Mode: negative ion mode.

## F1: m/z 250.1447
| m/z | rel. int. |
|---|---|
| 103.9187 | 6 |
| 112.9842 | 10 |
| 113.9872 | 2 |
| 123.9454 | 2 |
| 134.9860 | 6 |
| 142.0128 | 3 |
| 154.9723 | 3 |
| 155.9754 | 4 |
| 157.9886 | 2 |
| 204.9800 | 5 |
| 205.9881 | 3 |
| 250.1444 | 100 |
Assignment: Likely inorganic or metal-containing ion. The spectrum may be mixed. RT 1579 s. CE 21.5.

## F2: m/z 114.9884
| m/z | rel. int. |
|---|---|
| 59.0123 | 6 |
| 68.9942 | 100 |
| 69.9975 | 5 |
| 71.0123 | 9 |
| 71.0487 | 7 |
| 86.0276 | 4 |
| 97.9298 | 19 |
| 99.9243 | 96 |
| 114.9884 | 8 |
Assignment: Likely inorganic or metal-containing ion. A better scan would help confirm this. The spectrum may be mixed. RT 1579 s. CE 21.5.

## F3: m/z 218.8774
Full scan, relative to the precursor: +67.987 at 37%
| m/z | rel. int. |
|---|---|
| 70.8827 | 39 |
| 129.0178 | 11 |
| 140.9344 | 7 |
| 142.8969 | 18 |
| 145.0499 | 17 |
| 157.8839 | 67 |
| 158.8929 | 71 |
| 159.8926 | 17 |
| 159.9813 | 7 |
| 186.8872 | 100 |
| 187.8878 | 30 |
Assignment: Likely inorganic or metal-containing ion. RT 1579 s. CE 21.5.

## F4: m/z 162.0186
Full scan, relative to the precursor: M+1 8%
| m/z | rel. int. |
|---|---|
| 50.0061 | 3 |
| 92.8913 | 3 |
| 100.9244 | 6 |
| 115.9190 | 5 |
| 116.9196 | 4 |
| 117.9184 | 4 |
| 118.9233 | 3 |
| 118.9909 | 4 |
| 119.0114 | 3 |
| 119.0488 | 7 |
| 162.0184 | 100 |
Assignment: Likely inorganic or metal-containing ion. RT 1579 s. CE 21.5.

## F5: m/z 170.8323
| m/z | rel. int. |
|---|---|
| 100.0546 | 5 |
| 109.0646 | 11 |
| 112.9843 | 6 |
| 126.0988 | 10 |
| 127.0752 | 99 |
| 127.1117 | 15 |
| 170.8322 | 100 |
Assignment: Likely inorganic or metal-containing ion. A better scan would help confirm this. The spectrum may be mixed. RT 1579 s. CE 21.5.

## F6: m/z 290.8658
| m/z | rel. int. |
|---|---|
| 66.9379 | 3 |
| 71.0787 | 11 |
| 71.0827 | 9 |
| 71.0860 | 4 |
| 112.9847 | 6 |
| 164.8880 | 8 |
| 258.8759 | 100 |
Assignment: Likely inorganic or metal-containing ion. A better scan would help confirm this. RT 1579 s. CE 21.5.

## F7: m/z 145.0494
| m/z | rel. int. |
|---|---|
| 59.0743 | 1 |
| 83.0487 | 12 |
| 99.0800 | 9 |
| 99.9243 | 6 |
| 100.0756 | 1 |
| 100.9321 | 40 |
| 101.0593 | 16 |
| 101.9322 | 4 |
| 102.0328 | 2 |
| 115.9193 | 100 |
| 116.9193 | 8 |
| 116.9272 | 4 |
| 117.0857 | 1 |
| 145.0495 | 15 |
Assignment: Likely inorganic or metal-containing ion. The spectrum may be mixed. RT 1580 s. CE 21.5.

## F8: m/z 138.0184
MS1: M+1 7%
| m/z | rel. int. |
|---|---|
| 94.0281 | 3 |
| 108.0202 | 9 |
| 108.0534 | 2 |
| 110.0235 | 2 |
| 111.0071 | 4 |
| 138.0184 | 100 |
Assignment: Likely inorganic or metal-containing ion. A better scan would help confirm this. RT 1580 s. CE 21.5.

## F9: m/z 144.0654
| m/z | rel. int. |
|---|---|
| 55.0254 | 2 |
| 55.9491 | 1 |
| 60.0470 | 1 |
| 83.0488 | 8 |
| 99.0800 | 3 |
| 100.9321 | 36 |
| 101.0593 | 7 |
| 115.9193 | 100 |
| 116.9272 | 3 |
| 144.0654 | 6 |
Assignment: Likely inorganic or metal-containing ion. RT 1580 s. CE 21.5.

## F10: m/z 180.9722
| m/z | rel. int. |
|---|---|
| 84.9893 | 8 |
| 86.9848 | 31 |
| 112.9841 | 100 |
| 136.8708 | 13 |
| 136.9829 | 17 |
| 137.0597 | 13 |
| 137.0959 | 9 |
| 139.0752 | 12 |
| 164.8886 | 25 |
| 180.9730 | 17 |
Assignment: Likely inorganic or metal-containing ion. The spectrum may be mixed. RT 1580 s. CE 21.5.

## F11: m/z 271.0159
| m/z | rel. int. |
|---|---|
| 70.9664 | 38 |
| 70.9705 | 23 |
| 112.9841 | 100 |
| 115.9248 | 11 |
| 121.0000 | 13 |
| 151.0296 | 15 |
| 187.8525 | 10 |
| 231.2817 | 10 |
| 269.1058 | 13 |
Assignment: Likely inorganic or metal-containing ion. The spectrum may be mixed. RT 1581 s. CE 21.5.

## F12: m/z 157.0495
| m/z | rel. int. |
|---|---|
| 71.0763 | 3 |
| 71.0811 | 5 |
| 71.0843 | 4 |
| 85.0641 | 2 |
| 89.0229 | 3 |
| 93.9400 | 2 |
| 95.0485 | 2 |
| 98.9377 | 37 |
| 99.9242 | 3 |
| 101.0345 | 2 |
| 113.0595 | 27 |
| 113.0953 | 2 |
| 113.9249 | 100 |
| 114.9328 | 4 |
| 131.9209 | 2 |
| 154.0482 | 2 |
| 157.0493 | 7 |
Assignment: Likely inorganic or metal-containing ion. The spectrum may be mixed. RT 1581 s. CE 21.5.

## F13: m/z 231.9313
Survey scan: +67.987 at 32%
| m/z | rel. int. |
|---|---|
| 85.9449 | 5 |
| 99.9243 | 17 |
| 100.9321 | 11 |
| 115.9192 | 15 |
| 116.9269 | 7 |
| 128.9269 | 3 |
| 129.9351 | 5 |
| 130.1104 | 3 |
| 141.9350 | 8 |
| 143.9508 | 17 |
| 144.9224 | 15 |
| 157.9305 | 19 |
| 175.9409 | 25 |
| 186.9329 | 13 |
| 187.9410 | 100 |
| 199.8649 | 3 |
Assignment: Likely inorganic or metal-containing ion. RT 1581 s. CE 21.5.

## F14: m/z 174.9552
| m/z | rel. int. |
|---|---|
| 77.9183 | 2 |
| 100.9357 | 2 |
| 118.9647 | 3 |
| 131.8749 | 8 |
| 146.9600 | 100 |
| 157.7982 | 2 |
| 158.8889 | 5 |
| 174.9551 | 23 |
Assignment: Likely inorganic or metal-containing ion. RT 1581 s. CE 21.5.

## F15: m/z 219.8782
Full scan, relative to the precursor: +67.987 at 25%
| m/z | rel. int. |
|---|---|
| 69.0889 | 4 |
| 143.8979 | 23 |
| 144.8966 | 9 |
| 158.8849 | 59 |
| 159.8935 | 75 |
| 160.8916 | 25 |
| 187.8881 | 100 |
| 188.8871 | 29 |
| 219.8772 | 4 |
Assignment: Likely inorganic or metal-containing ion. RT 1582 s. CE 21.5.

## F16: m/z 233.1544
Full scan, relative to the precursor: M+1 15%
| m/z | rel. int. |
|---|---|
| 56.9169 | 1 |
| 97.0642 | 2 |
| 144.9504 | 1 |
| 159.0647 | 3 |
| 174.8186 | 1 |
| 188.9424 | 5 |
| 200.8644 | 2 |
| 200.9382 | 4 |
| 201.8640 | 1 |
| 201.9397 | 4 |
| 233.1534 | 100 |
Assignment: Likely inorganic or metal-containing ion. A better scan would help confirm this. RT 1582 s. CE 21.5.

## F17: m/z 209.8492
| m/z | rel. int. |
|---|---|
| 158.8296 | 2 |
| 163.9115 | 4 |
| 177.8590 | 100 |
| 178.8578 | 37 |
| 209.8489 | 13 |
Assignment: Likely inorganic or metal-containing ion. A better scan would help confirm this. RT 1582 s. CE 21.5.

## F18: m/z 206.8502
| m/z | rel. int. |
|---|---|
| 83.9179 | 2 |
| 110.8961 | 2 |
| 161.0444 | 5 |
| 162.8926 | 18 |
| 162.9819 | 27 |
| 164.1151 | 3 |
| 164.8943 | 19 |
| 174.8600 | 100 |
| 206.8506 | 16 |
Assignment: Likely inorganic or metal-containing ion. The spectrum may be mixed. RT 1582 s. CE 21.5.

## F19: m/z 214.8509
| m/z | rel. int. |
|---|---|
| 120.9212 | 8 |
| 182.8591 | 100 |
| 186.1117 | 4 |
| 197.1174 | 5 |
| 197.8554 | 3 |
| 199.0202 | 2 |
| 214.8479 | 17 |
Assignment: Likely inorganic or metal-containing ion. A better scan would help confirm this. The spectrum may be mixed. RT 1582 s. CE 21.5.

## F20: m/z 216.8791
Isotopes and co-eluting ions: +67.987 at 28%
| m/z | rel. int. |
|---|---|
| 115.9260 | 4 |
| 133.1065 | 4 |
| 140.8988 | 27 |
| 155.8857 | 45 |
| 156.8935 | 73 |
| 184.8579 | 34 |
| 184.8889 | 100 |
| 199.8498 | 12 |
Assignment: Likely inorganic or metal-containing ion. RT 1583 s. CE 21.5.

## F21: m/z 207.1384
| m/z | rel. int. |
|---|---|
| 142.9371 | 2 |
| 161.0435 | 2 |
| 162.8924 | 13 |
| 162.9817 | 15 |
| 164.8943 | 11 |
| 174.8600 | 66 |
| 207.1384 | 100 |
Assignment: Likely inorganic or metal-containing ion. The spectrum may be mixed. RT 1583 s. CE 21.5.

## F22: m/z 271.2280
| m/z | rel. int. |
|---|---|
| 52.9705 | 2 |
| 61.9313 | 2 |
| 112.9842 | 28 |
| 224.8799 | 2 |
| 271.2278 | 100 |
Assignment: Tentative composition C16H31O3-. The spectrum may be mixed. RT 1583 s. CE 21.5.

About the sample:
Organism or sample type: Solanum lycopersicum
MS platform: Thermo Q Exactive Plus Orbitrap
Strain: Moneymaker
Treatment: control (no waterlogging)
Extract: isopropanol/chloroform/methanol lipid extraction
Method: C30 reversed phase, negative mode
Material: roots
Sample: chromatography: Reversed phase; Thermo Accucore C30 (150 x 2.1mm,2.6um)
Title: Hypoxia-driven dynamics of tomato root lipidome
